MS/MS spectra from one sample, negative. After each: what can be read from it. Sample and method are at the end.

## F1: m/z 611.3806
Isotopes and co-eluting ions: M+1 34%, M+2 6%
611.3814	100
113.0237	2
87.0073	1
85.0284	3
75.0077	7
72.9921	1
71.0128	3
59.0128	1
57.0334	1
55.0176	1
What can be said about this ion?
Best ion formula, uncertain: C33H55O10-. This spectrum alone may not be enough to confirm it. Retention 3.4 min.

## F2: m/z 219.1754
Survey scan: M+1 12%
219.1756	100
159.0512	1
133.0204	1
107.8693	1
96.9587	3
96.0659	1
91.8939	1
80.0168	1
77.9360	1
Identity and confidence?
Best ion formula, uncertain: C15H23O-. Retention 3.1 min.

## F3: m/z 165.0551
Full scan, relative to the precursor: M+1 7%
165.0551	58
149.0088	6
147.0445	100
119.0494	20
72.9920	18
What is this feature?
Best ion formula, uncertain: C9H9O3-. This spectrum alone may not be enough to confirm it. Retention 3.8 min.
Peak formulas, by exact mass: 165.0551 = precursor; 147.0445 = C9H7O2- (H2O lost); 119.0494 = C8H7O- (CH2O2 lost)

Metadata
Organism or sample type: Homo sapiens
Acquired on: Thermo Q Exactive HF hybrid Orbitrap
Study design: Global polar stool metabolomics in children at high risk of peanut allergy, comparing those who developed peanut allergy with those who stayed tolerant. Stool was sampled in infancy and again in mid-childhood from the same children.
Sample metadata: material: feces; time: infancy; clinical group: not peanut allergic (tolerant); chromatography: HILIC; SeQuant ZIC-pHILIC (150 x 2.1 mm,5um); allergic infant: Tolerant infant
Title: Stool global metabolite levels in peanut allergy (Part 2)
